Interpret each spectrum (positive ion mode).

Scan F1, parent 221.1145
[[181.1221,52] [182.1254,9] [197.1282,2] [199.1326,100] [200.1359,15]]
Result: Ion formula C11H18NaO3+; adduct and structure open. Another ion of the same compound would help confirm this. Some main peaks are unassigned, so the spectrum may be mixed.

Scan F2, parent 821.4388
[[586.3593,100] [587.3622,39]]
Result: C38H61N8O12+; most likely C38H60N8O12 as [M+H]+. No structure assigned. Class: Polypeptides. This scan alone may not settle the call. (p = 0.90).
Candidates for C38H60N8O12 [M+H]+, with the chance of each: CC(C)CC(NC(=O)C(NC(=O)C1CCCN1C(=O)C(CCC(=O)O)NC(=O)C1CCC(=O)N1)C(C)C)C(=O)NCC(=O)N1CCCC1C(=O)NC(C(=O)O)C(C)C (in silico) 0.17; not listed 0.83

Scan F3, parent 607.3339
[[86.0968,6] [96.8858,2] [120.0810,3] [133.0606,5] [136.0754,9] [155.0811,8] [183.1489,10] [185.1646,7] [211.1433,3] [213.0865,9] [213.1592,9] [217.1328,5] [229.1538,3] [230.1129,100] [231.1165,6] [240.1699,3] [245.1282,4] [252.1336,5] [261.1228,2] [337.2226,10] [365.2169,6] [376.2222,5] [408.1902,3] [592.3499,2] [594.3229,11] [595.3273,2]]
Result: By mass alone: 136.0754 C8H10NO+, 86.0968 C5H12N+. Formula: undetermined. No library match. CE 25.

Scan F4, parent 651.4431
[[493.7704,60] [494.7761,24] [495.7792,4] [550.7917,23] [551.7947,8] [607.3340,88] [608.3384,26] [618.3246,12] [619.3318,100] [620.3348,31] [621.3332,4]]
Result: Ion formula C33H59N6O7+; adduct and structure open. This scan alone may not settle the call. Some main peaks are unassigned, so the spectrum may be mixed.

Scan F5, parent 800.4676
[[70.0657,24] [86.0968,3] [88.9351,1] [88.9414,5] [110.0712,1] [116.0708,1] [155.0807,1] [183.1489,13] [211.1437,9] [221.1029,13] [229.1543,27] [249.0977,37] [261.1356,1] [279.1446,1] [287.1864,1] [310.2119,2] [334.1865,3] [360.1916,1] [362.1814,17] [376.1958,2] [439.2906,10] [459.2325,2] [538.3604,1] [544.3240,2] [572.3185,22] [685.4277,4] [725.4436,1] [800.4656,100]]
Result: Ion formula probably C39H62N9O9+. (p = 0.54). CE 25.

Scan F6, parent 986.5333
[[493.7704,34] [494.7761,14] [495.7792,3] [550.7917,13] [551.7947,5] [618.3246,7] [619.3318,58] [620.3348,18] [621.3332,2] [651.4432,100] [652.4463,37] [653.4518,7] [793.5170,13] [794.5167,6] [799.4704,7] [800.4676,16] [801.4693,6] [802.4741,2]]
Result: Ion formula probably C51H72N9O11+. This scan alone may not settle the call.

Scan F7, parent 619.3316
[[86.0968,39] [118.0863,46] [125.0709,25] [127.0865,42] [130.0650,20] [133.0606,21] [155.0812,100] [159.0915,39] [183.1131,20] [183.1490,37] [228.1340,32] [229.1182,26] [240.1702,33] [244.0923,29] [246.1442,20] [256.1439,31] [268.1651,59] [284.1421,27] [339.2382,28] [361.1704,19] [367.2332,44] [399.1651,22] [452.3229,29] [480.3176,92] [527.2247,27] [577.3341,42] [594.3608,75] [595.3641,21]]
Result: By mass alone: 159.0915 C10H11N2+, 155.0812 C7H11N2O2+, 127.0865 C6H11N2O+, 118.0863 C5H12NO2+, 86.0968 C5H12N+. Often a marker: 159.0915 (tryptophan immonium), 86.0968 (leucine or isoleucine immonium); isomers are possible. Formula: undetermined. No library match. CE 25.

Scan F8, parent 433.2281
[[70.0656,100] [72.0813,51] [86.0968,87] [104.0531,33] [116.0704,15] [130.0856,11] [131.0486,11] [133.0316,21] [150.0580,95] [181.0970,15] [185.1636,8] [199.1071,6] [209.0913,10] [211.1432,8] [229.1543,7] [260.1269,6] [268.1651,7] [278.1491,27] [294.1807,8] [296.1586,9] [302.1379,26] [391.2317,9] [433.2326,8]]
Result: By mass alone: 116.0704 C5H10NO2+, 86.0968 C5H12N+, 72.0813 C4H10N+, 70.0656 C4H8N+. Often a marker: 86.0968 (leucine or isoleucine immonium), 70.0656 (proline immonium); isomers are possible. Formula: undetermined. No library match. CE 25.

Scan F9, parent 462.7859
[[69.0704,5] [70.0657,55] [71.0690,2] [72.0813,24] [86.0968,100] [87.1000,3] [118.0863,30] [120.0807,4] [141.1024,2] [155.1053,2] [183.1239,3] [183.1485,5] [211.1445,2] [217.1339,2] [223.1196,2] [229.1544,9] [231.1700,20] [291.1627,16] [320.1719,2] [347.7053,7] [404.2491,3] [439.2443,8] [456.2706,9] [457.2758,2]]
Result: By mass alone: 118.0863 C5H12NO2+, 86.0968 C5H12N+, 72.0813 C4H10N+. Often a marker: 86.0968 (leucine or isoleucine immonium); isomers are possible. Formula: undetermined. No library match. CE 25.

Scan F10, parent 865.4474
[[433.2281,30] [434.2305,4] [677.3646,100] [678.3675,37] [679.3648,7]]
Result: Ion formula probably C40H65N8O11S+. This scan alone may not settle the call. (p = 0.76).

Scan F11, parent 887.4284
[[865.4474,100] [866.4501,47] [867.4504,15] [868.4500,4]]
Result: Ion formula probably C40H64N8NaO11S+. Another ion of the same compound would help confirm this. Some main peaks are unassigned, so the spectrum may be mixed.

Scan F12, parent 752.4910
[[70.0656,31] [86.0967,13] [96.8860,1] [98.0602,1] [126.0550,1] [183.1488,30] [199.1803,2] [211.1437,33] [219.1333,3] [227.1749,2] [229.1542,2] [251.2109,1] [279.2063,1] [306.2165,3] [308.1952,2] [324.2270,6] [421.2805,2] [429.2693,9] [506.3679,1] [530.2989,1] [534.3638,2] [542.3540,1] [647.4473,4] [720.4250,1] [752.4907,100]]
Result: Main product ions: 211.1437 C11H19N2O2+, 183.1488 C10H19N2O+, 86.0967 C5H12N+, 70.0656 C4H8N+. Ion formula probably C37H66N7O9+. (p = 0.57). CE 25.

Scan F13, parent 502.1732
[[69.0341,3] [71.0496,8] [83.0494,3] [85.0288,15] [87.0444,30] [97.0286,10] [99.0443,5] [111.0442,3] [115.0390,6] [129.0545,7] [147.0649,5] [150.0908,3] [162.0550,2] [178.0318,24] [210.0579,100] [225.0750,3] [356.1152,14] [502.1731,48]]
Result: Precursor loses C6H10O4 to 356.1152. By mass alone: 129.0545 C6H9O3+, 97.0286 C5H5O2+, 87.0444 C4H7O2+, 85.0288 C4H5O2+, 71.0496 C4H7O+. Formula: undetermined. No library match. CE 25.

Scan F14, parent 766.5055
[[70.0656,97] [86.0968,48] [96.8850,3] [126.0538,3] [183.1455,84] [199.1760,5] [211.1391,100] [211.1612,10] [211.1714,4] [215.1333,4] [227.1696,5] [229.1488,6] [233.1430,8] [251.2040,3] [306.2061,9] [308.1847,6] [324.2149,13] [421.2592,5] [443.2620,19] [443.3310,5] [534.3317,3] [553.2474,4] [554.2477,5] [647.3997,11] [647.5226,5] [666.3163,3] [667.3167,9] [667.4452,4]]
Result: By mass alone: 86.0968 C5H12N+, 70.0656 C4H8N+. Often a marker: 86.0968 (leucine or isoleucine immonium), 70.0656 (proline immonium); isomers are possible. Formula: undetermined. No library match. CE 25.

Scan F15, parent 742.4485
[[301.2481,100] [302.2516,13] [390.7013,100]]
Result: Ion formula C38H60N7O8+; adduct and structure open. This scan alone may not settle the call. Some main peaks are unassigned, so the spectrum may be mixed.

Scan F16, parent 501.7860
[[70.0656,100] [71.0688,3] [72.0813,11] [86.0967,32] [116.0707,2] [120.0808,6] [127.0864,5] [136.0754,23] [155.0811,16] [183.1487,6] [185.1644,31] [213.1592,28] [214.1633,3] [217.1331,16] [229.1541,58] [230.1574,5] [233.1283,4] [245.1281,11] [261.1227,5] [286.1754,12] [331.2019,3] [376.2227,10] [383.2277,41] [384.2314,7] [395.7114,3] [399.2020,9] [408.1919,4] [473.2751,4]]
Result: By mass alone: 155.0811 C7H11N2O2+, 136.0754 C8H10NO+, 86.0967 C5H12N+, 72.0813 C4H10N+, 70.0656 C4H8N+. Often a marker: 136.0754 (tyrosine immonium), 86.0967 (leucine or isoleucine immonium), 70.0656 (proline immonium); isomers are possible. Formula: undetermined. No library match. CE 25.

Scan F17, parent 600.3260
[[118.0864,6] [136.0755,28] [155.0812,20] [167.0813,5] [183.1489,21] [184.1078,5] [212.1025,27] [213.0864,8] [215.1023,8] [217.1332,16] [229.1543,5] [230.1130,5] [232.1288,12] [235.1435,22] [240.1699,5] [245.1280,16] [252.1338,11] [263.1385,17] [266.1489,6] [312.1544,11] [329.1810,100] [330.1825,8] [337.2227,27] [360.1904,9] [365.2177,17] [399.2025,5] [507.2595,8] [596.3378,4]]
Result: By mass alone: 155.0812 C7H11N2O2+, 136.0755 C8H10NO+, 118.0864 C5H12NO2+. Often a marker: 136.0755 (tyrosine immonium); isomers are possible. Formula: undetermined. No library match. CE 25.

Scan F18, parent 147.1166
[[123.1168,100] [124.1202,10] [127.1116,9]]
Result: Ion formula probably C11H15+.

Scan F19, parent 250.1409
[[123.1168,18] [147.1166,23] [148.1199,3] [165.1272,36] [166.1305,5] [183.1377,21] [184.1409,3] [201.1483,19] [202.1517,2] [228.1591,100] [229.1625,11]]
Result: Ion formula C12H21NNaO3+; adduct and structure open. Another ion of the same compound would help confirm this. (p = 0.94).
